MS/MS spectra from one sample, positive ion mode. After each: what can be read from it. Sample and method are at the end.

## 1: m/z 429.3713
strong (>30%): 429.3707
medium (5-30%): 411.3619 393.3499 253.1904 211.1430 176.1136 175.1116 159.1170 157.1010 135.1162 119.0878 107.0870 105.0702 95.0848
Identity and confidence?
Likely formula C29H48O2 ([M+H]+, ion C29H49O2+). Observed at 8.5 min.
Peak formulas, by exact mass: 95.0848 = C7H11+ | 105.0702 = C8H9+ | 135.1162 = C10H15+ | 157.1010 = C12H13+ | 159.1170 = C12H15+ | 175.1116 = C12H15O+ | 393.3499 = C29H45+ | 411.3619 = C29H47O+ | 429.3707 = C29H49O2+ (precursor)
Chance of each structure for C29H48O2 [M+H]+: CCC(CCC(C)C1CCC2C3C(=O)C=C4CC(O)CCC4(C)C3CCC12C)C(C)C, p=0.23 | 6alpha-hydroxystigmast-4-en-3-one, CCC(CCC(C)C1CCC2C3CC(O)C4=CC(=O)CCC4(C)C3CCC12C)C(C)C, p=0.10 | CCC(CCC(C)C1CCC2C3C(C=O)=C4CC(O)CCC4(C)C3CCC12C)C(C)C, p=0.05 | other, p=0.62

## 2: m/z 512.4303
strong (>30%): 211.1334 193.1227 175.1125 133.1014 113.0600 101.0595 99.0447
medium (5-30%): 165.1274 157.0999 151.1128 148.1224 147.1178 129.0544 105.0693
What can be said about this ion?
Likely formula C30H54O5 ([M+NH4]+, ion C30H58NO5+). Observed at 8.7 min.
Peak formulas, by exact mass: 99.0447 = C5H7O2+ | 101.0595 = C5H9O2+ | 105.0693 = C8H9+ | 113.0600 = C6H9O2+ | 129.0544 = C6H9O3+ | 133.1014 = C10H13+ | 147.1178 = C11H15+ | 151.1128 = C10H15O+ | 165.1274 = C11H17O+ | 175.1125 = C12H15O+ | 193.1227 = C12H17O2+ | 211.1334 = C12H19O3+

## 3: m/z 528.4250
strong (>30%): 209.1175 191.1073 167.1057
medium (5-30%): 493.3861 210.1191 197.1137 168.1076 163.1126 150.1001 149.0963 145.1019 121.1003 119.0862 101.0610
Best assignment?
Likely formula C30H54O6 ([M+NH4]+, ion C30H58NO6+). Observed at 8.4 min.
Peak formulas, by exact mass: 119.0862 = C9H11+ | 121.1003 = C9H13+ | 145.1019 = C11H13+ | 149.0963 = C10H13O+ | 163.1126 = C11H15O+ | 167.1057 = C10H15O2+ | 191.1073 = C12H15O2+ | 209.1175 = C12H17O3+ | 493.3861 = C30H53O5+

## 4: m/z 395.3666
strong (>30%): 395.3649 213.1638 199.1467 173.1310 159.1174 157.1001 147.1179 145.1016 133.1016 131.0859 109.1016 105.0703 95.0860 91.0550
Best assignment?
Best ion formula, uncertain: C29H47+. Class: Steroids and steroid derivatives. Observed at 8.3 min.
Peak formulas, by exact mass: 91.0550 = C7H7+ | 95.0860 = C7H11+ | 105.0703 = C8H9+ | 109.1016 = C8H13+ | 131.0859 = C10H11+ | 133.1016 = C10H13+ | 145.1016 = C11H13+ | 147.1179 = C11H15+ | 159.1174 = C12H15+ | 213.1638 = C16H21+ | 395.3649 = C29H47+ (precursor)
Chance of each structure: Ikshusterol, CCC(CCC(C)C1CCC2C3C(O)C=C4CC(O)CCC4(C)C3CCC12C)C(C)C as [M+H-2H2O]+, p=0.19 | Stigmast-4-ene-3,6-diol, CCC(CCC(C)C1CCC2C3CC(O)C4=CC(O)CCC4(C)C3CCC12C)C(C)C as [M+H-2H2O]+, p=0.04 | CCC(CCC(C)C1CCC2C3C=CC4=CC=CCC4(C)C3CCC12C)C(C)C as [M+H]+, p=0.04 | other, p=0.73

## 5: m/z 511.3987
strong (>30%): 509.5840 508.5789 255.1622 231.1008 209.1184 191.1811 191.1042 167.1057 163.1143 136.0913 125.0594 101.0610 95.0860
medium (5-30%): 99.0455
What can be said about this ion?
Best ion formula, uncertain: C30H55O6+. Observed at 8.5 min.

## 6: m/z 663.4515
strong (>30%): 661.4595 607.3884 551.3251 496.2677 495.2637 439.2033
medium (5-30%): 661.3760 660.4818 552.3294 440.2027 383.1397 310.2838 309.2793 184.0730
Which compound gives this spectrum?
Tentatively Tris(2,4-di-tert-butylphenyl)phosphate, CC(C)(C)c1ccc(OP(=O)(Oc2ccc(C(C)(C)C)cc2C(C)(C)C)Oc2ccc(C(C)(C)C)cc2C(C)(C)C)c(C(C)(C)C)c1 or a related isomer (C42H63O4P, [M+H]+). Observed at 8.4 min.

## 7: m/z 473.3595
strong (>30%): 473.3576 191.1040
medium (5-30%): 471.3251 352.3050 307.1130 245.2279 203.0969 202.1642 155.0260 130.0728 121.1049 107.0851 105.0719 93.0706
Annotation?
By mass alone: 107.0851 C8H11+, 93.0706 C7H9+. Observed at 8.7 min.

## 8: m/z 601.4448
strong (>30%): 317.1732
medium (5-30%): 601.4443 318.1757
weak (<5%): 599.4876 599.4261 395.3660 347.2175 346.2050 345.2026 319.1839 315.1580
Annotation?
Best ion formula, uncertain: C37H61O6+. This scan alone may not settle the call. Observed at 9.0 min.
Peak formulas, by exact mass: 317.1732 = C19H25O4+ | 601.4443 = C37H61O6+ (precursor)

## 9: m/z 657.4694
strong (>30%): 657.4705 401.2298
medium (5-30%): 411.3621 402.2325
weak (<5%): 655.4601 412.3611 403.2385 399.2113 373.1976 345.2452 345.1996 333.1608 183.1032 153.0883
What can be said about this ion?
Likely formula C38H66O7 ([M+Na]+, ion C38H66NaO7+). This scan alone may not settle the call. Observed at 8.9 min.
Peak formulas, by exact mass: 401.2298 = C22H34NaO5+ | 657.4705 = C38H66NaO7+ (precursor)

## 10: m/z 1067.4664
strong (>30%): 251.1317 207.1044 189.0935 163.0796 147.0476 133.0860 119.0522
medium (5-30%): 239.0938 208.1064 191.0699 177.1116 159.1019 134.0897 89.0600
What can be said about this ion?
By mass alone: 159.1019 C8H15O3+, 89.0600 C4H9O2+. Observed at 8.6 min.

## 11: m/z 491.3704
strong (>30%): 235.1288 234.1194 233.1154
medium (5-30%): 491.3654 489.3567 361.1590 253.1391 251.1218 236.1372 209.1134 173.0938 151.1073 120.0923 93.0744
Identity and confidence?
By mass alone: 151.1073 C5H15N2O3+. Observed at 8.2 min.

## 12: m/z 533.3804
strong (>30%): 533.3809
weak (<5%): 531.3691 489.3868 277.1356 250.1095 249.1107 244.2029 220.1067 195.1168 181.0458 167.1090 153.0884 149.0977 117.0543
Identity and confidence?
Best ion formula, uncertain: C30H54NaO6+. This ion alone may not settle the call. Observed at 8.4 min.

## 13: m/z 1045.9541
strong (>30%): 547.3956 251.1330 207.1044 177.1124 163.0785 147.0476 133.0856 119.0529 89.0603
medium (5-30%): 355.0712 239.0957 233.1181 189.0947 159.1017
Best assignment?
By mass alone: 89.0603 C4H9O2+. Observed at 8.7 min.

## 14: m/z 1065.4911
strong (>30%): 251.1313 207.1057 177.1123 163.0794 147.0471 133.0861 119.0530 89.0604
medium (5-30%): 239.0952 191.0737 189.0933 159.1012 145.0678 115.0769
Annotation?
By mass alone: 89.0604 C4H9O2+. Observed at 9.0 min.

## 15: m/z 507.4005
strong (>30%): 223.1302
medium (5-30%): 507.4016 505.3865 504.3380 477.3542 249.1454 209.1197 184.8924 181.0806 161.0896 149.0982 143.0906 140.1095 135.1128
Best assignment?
By mass alone: 135.1128 C5H15N2O2+. Observed at 8.4 min.

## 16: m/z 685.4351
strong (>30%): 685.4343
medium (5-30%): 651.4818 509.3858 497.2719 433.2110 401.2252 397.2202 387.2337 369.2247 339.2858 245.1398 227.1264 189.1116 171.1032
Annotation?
Composition C42H63NaO4P+; not identified further. This ion alone may not settle the call. Observed at 8.2 min.

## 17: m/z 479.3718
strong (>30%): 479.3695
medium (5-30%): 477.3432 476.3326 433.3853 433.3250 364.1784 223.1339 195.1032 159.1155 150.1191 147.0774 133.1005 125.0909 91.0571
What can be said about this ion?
Best ion formula, uncertain: C27H52NaO5+. This ion alone may not settle the call. Observed at 8.9 min.

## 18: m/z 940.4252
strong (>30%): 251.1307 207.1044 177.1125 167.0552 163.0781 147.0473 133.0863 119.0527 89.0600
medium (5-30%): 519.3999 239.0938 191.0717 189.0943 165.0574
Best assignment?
By mass alone: 133.0863 C6H13O3+, 89.0600 C4H9O2+. Observed at 8.7 min.

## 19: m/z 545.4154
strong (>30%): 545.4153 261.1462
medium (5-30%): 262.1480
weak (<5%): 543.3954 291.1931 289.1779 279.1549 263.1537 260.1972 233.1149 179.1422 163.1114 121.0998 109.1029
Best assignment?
Likely formula C32H58O5 ([M+Na]+, ion C32H58NaO5+). Observed at 8.8 min.
Peak formulas, by exact mass: 261.1462 = C14H22NaO3+ | 289.1779 = C16H26NaO3+ | 545.4153 = C32H58NaO5+ (precursor)
Chance of each structure for C32H58O5 [M+Na]+: CCCCCCCCCCCCCCCCCC(=O)OC1CCC(C)C23OC(C)C(CC(O)C12C)C3O (in silico), p=0.04 | CCCCCCCCCCCCCCCCCC(=O)OC1CCC(O)C2CC(=O)OC(C)CCCCC12 (in silico), p=0.03 | CCCCCCCCCCCCCCCCCOC1OC2OC3(C)CCC4C(C)CCC(C1C)C24OO3 (in silico), p=0.03 | other, p=0.90

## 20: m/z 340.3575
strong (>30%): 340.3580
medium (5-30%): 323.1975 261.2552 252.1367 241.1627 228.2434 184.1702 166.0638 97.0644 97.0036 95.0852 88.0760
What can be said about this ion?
Best ion formula, uncertain: C22H46NO+. Observed at 8.5 min.
Peak formulas, by exact mass: 88.0760 = C4H10NO+ | 95.0852 = C7H11+ | 97.0644 = C6H9O+ | 184.1702 = C11H22NO+ | 340.3580 = C22H46NO+ (precursor)
Chance of each structure for C22H45NO [M+H]+: Docosanamide, CCCCCCCCCCCCCCCCCCCCCC(N)=O, p=0.41 | other, p=0.59

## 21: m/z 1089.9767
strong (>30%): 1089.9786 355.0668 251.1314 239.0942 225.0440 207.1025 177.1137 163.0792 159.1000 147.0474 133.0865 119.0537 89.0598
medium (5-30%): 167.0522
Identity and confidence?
By mass alone: 133.0865 C6H13O3+, 89.0598 C4H9O2+. Observed at 8.5 min.

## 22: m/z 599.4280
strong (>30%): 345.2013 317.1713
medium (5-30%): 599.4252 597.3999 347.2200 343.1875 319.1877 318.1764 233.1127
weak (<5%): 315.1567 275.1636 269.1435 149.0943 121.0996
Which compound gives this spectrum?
Best ion formula, uncertain: C35H60NaO6+. Observed at 8.7 min.
Peak formulas, by exact mass: 315.1567 = C17H24NaO4+ | 317.1713 = C17H26NaO4+ | 319.1877 = C17H28NaO4+ | 343.1875 = C19H28NaO4+ | 599.4252 = C35H60NaO6+ (precursor)

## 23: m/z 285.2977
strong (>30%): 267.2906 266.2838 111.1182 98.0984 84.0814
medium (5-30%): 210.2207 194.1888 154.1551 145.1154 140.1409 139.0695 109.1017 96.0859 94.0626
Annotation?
By mass alone: 84.0814 C5H10N+. Observed at 8.4 min.

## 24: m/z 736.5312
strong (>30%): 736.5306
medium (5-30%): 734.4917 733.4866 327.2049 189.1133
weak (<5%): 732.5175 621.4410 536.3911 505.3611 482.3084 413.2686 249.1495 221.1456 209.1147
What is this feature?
Best ion formula, uncertain: C40H75NNaO9+. This ion alone may not settle the call. Observed at 8.5 min.

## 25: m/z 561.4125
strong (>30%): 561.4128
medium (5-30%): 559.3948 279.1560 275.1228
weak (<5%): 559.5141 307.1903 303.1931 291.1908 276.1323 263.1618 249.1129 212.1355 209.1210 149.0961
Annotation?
Best ion formula, uncertain: C32H58NaO6+. This ion alone may not settle the call. Observed at 8.9 min.

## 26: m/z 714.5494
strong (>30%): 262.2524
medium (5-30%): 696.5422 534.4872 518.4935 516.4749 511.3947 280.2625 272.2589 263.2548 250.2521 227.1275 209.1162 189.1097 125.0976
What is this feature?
Tentatively the lipid HexCer 34:2;O3 (C40H75NO9, [M+H]+). Observed at 8.5 min.
Peak formulas, by exact mass: 209.1162 = C12H17O3+ | 227.1275 = C12H19O4+ | 250.2521 = C17H32N+ | 262.2524 = C18H32N+ | 272.2589 = C16H34NO2+ | 280.2625 = C18H34NO+ | 518.4935 = C34H64NO2+ | 534.4872 = C34H64NO3+ | 696.5422 = C40H74NO8+

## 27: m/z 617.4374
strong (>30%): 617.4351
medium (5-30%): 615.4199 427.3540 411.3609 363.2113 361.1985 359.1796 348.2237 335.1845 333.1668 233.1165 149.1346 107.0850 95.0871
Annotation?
By mass alone: 107.0850 C8H11+. Observed at 8.5 min.

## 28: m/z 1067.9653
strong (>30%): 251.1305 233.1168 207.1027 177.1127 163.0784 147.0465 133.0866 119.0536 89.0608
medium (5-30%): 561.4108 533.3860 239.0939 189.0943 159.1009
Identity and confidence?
By mass alone: 133.0866 C6H13O3+, 89.0608 C4H9O2+. Observed at 8.5 min.

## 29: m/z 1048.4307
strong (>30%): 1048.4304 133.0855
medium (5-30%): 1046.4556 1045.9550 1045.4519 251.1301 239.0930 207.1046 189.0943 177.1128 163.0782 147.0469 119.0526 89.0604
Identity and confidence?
By mass alone: 89.0604 C4H9O2+. Observed at 8.9 min.

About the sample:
Organism: Homo sapiens
Mass spectrometer: maXis
This injection: treatment: immunosuppressant therapy after organ transplant; clinical group: transplant recipients, chronic illness; time: lab visit; side: Left; extract: methanol 100%; method: reverse phase C18, ESI positive, maXis Impact HD; material: face skin swab
Title: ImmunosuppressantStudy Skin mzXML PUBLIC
